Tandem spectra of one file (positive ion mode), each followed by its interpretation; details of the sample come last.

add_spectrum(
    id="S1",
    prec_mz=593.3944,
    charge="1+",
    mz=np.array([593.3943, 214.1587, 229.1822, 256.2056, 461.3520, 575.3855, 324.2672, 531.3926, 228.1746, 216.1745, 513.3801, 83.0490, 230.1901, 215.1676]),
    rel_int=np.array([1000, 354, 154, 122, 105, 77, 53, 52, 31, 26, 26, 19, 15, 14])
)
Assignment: Precursor loses C5H8O4 to 461.3520. Candidate ion formulas, none certain: C36H53N2O5+ 0.87. Under C36H53N2O5+: fragment formulas: 575.3855 C36H51N2O4+, 531.3926 C35H51N2O2+, 461.3520 C31H45N2O+, 324.2672 C23H34N+, 256.2056 C18H26N+, 230.1901 C16H24N+, 228.1746 C16H22N+, 216.1745 C15H22N+, 214.1587 C15H20N+, 83.0490 C5H7O+. Retention 8.5 min.

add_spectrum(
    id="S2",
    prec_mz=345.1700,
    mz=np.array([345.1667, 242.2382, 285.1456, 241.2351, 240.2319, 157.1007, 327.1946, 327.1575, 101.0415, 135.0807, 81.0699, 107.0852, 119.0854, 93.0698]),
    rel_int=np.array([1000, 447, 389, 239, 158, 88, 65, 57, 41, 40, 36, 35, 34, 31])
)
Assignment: By mass alone: 157.1007 C12H13+, 135.0807 C9H11O+, 119.0854 C9H11+, 107.0852 C8H11+, 93.0698 C7H9+, 81.0699 C6H9+. Retention 8.5 min.

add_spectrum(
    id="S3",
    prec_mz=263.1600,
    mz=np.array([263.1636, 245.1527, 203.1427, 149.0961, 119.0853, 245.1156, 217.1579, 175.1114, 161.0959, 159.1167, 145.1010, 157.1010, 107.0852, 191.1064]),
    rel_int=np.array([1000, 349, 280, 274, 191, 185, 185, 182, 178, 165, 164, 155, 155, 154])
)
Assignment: By mass alone: 107.0852 C8H11+. Retention 8.5 min.

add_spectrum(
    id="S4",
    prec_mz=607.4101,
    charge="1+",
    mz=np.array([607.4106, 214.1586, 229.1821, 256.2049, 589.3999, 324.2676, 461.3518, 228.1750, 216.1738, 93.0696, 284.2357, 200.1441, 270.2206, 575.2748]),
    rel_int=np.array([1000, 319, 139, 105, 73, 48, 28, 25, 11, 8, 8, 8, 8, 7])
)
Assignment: Precursor loses H2O to 589.3999. Candidate ion formulas, none certain: C37H55N2O5+ 0.87. The first would be C37H54N2O5 as [M+H]+. Under C37H55N2O5+: assigned ions: 589.3999 C37H53N2O4+, 461.3518 C31H45N2O+, 324.2676 C23H34N+, 256.2049 C18H26N+, 228.1750 C16H22N+, 214.1586 C15H20N+. Retention 8.6 min.

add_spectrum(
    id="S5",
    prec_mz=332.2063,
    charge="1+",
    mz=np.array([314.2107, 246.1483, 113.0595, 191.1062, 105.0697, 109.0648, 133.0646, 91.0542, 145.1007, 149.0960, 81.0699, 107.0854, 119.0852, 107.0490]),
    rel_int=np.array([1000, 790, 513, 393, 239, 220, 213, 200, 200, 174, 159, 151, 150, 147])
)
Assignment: By mass alone: 119.0852 C9H11+, 113.0595 C6H9O2+, 109.0648 C7H9O+, 107.0854 C8H11+, 107.0490 C7H7O+, 105.0697 C8H9+, 91.0542 C7H7+, 81.0699 C6H9+. Retention 8.6 min.

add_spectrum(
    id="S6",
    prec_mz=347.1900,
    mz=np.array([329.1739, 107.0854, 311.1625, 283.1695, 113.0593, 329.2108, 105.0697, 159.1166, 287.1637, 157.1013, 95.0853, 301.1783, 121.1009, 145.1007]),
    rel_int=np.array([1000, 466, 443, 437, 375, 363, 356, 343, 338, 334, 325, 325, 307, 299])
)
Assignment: Likely calcium adduct ion: CaC16H34NO2Cl+. (p = 0.64). Retention 8.6 min.

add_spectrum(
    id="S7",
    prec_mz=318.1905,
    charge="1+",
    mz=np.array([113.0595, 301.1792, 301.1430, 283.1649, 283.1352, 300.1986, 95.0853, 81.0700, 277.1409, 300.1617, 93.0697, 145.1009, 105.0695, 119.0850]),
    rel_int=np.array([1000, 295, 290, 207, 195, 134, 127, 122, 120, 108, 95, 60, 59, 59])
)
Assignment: Composition C15H28NO6+; not identified further. A better scan would help confirm this. Retention 8.6 min.

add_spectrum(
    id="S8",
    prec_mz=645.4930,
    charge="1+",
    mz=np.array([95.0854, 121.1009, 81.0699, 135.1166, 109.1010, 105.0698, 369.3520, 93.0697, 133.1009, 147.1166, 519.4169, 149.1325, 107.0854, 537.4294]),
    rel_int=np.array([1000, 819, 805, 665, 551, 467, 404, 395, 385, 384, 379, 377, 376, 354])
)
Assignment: Tentative composition C36H69O9+. This ion alone may not settle the call. (p = 0.75). Retention 8.6 min.
Peak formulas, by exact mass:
- 81.0699: C6H9+
- 93.0697: C7H9+
- 95.0854: C7H11+
- 105.0698: C8H9+
- 107.0854: C8H11+
- 109.1010: C8H13+
- 121.1009: C9H13+
- 135.1166: C10H15+
- 147.1166: C11H15+
- 149.1325: C11H17+

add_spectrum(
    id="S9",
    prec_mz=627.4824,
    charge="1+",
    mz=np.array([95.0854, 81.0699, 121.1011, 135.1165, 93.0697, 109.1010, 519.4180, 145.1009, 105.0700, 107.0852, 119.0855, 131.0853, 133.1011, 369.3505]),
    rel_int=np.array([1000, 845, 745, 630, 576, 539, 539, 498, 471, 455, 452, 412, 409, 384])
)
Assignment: Likely formula C36H66O8 ([M+H]+, ion C36H67O8+). (p = 0.84). Retention 8.6 min.
Peak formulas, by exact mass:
- 81.0699: C6H9+
- 93.0697: C7H9+
- 95.0854: C7H11+
- 105.0700: C8H9+
- 107.0852: C8H11+
- 109.1010: C8H13+
- 119.0855: C9H11+
- 121.1011: C9H13+
- 131.0853: C10H11+
- 135.1165: C10H15+

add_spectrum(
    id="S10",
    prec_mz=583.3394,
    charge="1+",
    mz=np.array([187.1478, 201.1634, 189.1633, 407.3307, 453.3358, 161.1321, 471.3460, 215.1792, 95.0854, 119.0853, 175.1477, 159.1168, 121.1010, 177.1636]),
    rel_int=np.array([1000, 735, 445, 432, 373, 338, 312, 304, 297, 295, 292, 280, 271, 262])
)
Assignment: By mass alone: 161.1321 C12H17+, 159.1168 C12H15+, 121.1010 C9H13+, 119.0853 C9H11+, 95.0854 C7H11+. Candidate ion formulas, none certain: C31H52O8P+ 0.40. Retention 8.7 min.

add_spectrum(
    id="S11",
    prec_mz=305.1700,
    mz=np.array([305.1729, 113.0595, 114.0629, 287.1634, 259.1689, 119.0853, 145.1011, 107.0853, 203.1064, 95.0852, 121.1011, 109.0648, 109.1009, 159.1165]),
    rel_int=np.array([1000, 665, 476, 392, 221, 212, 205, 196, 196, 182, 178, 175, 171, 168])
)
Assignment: By mass alone: 121.1011 C9H13+, 113.0595 C6H9O2+, 109.1009 C8H13+, 109.0648 C7H9O+, 107.0853 C8H11+, 95.0852 C7H11+. Retention 8.7 min.

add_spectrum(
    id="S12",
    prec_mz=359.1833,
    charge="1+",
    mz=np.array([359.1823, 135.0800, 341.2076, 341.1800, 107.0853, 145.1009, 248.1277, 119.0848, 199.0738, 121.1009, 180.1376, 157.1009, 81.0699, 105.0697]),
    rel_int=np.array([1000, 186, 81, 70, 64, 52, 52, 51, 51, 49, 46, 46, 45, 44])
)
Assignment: Tentative composition C19H28NaO5+. (p = 0.61). Retention 8.7 min.
Peak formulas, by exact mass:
- 81.0699: C6H9+
- 105.0697: C8H9+
- 107.0853: C8H11+
- 119.0848: C9H11+
- 121.1009: C9H13+
- 135.0800: C9H11O+
- 157.1009: C12H13+
- 359.1823: C19H28NaO5+ (precursor)

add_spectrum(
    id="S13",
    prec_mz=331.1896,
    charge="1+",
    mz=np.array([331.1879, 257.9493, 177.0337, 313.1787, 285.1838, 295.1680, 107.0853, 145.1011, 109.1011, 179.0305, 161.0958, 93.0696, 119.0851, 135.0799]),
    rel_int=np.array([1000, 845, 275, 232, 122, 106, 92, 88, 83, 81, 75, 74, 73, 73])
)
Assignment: Composition C20H27O4+; not identified further. (p = 1.00). Retention 8.7 min.
Peak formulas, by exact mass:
- 93.0696: C7H9+
- 107.0853: C8H11+
- 109.1011: C8H13+
- 119.0851: C9H11+
- 135.0799: C9H11O+
- 161.0958: C11H13O+
- 285.1838: C19H25O2+
- 295.1680: C20H23O2+
- 313.1787: C20H25O3+
- 331.1879: C20H27O4+ (precursor)

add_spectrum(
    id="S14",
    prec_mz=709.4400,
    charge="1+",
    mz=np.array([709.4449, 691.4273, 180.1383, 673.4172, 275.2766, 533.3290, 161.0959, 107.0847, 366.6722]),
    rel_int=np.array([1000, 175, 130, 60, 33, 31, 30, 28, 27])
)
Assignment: Precursor loses H2O to 691.4273, 2 H2O to 673.4172. Retention 8.8 min.

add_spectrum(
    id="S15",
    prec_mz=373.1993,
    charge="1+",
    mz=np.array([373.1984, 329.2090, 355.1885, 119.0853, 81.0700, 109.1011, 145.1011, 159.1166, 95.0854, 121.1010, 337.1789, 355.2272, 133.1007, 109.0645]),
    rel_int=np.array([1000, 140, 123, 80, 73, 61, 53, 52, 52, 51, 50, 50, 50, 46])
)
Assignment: Composition C22H29O5+; not identified further. A better scan would help confirm this. (p = 0.98). Retention 8.8 min.
Peak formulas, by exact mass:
- 81.0700: C6H9+
- 95.0854: C7H11+
- 109.0645: C7H9O+
- 109.1011: C8H13+
- 119.0853: C9H11+
- 121.1010: C9H13+
- 159.1166: C12H15+
- 337.1789: C22H25O3+
- 355.1885: C22H27O4+
- 373.1984: C22H29O5+ (precursor)
Structure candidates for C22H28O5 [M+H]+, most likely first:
- meprednisone, CC1CC2C3CCC4=CC(=O)C=CC4(C)C3C(=O)CC2(C)C1(O)C(=O)CO, p=12%
- CC1CC2C3CCC4=CC(=O)CCC4(C)C3C(=O)CC2(C)C1C(=O)C(=O)O, p=6%
- none of these, p=82%

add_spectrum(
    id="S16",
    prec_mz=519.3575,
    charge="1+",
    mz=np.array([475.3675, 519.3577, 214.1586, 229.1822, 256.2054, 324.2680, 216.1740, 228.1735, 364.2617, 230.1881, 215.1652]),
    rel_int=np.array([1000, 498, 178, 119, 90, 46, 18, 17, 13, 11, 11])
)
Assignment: Likely formula C33H46N2O3 ([M+H]+, ion C33H47N2O3+). (p = 0.73). Retention 8.8 min.
Peak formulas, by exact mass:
- 214.1586: C15H20N+
- 229.1822: C16H23N+•
- 256.2054: C18H26N+
- 324.2680: C23H34N+
- 475.3675: C32H47N2O+
- 519.3577: C33H47N2O3+ (precursor)

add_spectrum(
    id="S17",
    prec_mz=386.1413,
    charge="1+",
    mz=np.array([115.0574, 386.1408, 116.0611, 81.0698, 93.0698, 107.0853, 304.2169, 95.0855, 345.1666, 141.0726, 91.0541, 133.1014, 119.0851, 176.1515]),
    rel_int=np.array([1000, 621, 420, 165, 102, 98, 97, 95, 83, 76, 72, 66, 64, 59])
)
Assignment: By mass alone: 119.0851 C9H11+, 107.0853 C8H11+, 95.0855 C7H11+, 93.0698 C7H9+, 91.0541 C7H7+, 81.0698 C6H9+. Retention 8.8 min.

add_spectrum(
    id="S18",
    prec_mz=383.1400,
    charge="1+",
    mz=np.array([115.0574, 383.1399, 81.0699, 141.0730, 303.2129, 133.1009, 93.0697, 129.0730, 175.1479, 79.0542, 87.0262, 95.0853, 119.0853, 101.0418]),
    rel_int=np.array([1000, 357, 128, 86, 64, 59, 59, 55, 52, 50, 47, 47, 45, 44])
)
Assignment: By mass alone: 93.0697 C7H9+, 81.0699 C6H9+, 79.0542 C6H7+. Retention 8.8 min.

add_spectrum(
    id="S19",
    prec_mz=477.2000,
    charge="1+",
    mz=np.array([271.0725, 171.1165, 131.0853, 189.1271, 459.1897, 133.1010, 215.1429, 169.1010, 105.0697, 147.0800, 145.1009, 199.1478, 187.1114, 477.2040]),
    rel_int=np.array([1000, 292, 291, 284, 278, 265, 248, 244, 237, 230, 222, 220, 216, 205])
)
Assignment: Precursor loses H2O to 459.1897. By mass alone: 171.1165 C13H15+, 169.1010 C13H13+, 131.0853 C10H11+, 105.0697 C8H9+. Retention 8.9 min.

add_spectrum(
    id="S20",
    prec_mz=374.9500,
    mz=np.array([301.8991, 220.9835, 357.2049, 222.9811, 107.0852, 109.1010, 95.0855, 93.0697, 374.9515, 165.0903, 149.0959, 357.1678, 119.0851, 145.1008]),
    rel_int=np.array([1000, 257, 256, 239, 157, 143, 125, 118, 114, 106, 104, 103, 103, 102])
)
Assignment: By mass alone: 149.0959 C10H13O+, 119.0851 C9H11+, 109.1010 C8H13+, 107.0852 C8H11+, 95.0855 C7H11+, 93.0697 C7H9+. Retention 8.9 min.

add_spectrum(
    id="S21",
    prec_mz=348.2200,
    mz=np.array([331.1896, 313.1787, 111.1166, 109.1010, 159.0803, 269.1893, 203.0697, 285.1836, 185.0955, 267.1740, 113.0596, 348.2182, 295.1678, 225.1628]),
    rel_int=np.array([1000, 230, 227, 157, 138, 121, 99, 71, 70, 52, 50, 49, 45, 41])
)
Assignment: By mass alone: 113.0596 C6H9O2+, 111.1166 C8H15+, 109.1010 C8H13+. Retention 8.9 min.

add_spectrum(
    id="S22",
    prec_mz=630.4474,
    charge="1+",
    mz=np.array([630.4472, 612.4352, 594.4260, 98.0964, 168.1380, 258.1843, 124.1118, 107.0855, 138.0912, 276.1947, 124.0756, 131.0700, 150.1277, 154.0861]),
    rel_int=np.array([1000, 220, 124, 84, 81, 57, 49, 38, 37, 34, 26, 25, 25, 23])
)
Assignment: Likely formula C36H59N3O6 ([M+H]+, ion C36H60N3O6+). (p = 0.87). Retention 8.9 min.
Peak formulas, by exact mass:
- 98.0964: C6H12N+
- 107.0855: C8H11+
- 124.0756: C7H10NO+
- 124.1118: C8H14N+
- 131.0700: C6H11O3+
- 138.0912: C8H12NO+
- 150.1277: C10H16N+
- 154.0861: C8H12NO2+
- 168.1380: C10H18NO+
- 258.1843: C17H24NO+
- 276.1947: C17H26NO2+
- 594.4260: C36H56N3O4+
- 612.4352: C36H58N3O5+
- 630.4472: C36H60N3O6+ (precursor)

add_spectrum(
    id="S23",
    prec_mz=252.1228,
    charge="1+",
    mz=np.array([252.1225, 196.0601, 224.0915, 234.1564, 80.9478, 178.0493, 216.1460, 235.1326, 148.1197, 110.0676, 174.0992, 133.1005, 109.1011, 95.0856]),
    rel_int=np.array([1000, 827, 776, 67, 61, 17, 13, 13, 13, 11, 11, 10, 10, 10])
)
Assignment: [M+H]+ of C13H17NO4, probably CCOC(=O)c1cc(C(=O)OCC)c(C)nc1C. (p = 0.73). Retention 8.9 min.
Peak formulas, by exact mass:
- 196.0601: C9H10NO4+
- 224.0915: C11H14NO4+
- 252.1225: C13H18NO4+ (precursor)
Structure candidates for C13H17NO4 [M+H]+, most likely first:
- CCOC(=O)c1cc(C(=O)OCC)c(C)nc1C, p=73%
- diethyl 2-ethylpyridine-3,5-dicarboxylate, CCOC(=O)c1cnc(CC)c(C(=O)OCC)c1, p=8%
- none of these, p=19%

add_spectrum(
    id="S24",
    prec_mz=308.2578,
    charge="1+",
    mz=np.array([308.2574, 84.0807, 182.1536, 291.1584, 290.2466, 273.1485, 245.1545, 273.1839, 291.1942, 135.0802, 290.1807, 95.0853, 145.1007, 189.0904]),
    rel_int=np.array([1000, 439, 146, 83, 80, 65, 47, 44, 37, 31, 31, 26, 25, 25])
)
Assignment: Likely formula C19H33NO2 ([M+H]+, ion C19H34NO2+). (p = 0.85). Retention 8.9 min.
Peak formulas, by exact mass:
- 84.0807: C5H10N+
- 95.0853: C7H11+
- 135.0802: C9H11O+
- 182.1536: C11H20NO+
- 290.2466: C19H32NO+
- 308.2574: C19H34NO2+ (precursor)

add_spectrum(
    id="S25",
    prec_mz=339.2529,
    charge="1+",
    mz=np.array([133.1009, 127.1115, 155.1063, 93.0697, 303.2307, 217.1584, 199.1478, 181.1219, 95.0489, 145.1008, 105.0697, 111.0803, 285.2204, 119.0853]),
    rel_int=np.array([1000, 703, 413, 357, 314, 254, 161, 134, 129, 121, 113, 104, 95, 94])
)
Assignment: Likely formula C20H34O4 ([M+H]+, ion C20H35O4+). (p = 0.77). Retention 9.0 min.
Peak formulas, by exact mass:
- 93.0697: C7H9+
- 95.0489: C6H7O+
- 105.0697: C8H9+
- 111.0803: C7H11O+
- 119.0853: C9H11+
- 127.1115: C8H15O+
- 155.1063: C9H15O2+
- 181.1219: C11H17O2+
- 285.2204: C20H29O+
- 303.2307: C20H31O2+

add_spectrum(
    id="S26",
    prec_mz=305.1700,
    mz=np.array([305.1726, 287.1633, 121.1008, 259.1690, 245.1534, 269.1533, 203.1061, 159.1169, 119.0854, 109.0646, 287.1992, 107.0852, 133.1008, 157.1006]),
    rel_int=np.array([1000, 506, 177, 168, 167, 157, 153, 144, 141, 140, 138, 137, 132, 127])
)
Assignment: Likely calcium adduct ion: CaC13H31NO2S+. (p = 0.53). Retention 9.0 min.

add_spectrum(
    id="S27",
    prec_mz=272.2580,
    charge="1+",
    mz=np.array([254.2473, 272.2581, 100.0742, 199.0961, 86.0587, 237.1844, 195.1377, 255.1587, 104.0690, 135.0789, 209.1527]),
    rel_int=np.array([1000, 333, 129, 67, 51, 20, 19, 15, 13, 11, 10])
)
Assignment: Likely formula C16H33NO2 ([M+H]+, ion C16H34NO2+). A better scan would help confirm this. (p = 0.91). Retention 9.1 min.
Peak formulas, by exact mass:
- 254.2473: C16H32NO+
- 272.2581: C16H34NO2+ (precursor)

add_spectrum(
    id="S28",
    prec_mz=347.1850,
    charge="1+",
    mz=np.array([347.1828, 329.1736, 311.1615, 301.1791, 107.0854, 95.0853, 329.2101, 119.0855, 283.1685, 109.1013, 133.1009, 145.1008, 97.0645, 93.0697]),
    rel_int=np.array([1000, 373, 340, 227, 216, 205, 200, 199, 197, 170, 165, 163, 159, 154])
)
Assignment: Likely formula C20H26O5 ([M+H]+, ion C20H27O5+). A better scan would help confirm this. (p = 0.73). Retention 9.1 min.
Peak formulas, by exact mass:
- 93.0697: C7H9+
- 95.0853: C7H11+
- 97.0645: C6H9O+
- 107.0854: C8H11+
- 109.1013: C8H13+
- 119.0855: C9H11+
- 283.1685: C19H23O2+
- 301.1791: C19H25O3+
- 329.1736: C20H25O4+
- 347.1828: C20H27O5+ (precursor)

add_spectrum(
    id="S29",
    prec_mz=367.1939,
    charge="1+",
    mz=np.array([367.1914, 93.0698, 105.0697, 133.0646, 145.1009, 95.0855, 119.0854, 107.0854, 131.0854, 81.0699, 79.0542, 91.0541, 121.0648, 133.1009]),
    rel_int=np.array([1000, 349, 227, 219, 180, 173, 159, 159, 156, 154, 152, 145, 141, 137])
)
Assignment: Candidate ion formulas, none certain: C20H31O4S+ 0.82. The first would be C20H30O4S as [M+H]+. Under C20H31O4S+: assigned ions: 133.0646 C9H9O+, 131.0854 C10H11+, 121.0648 C8H9O+, 119.0854 C9H11+, 107.0854 C8H11+, 105.0697 C8H9+, 95.0855 C7H11+, 93.0698 C7H9+, 91.0541 C7H7+, 81.0699 C6H9+, 79.0542 C6H7+. Retention 9.1 min.
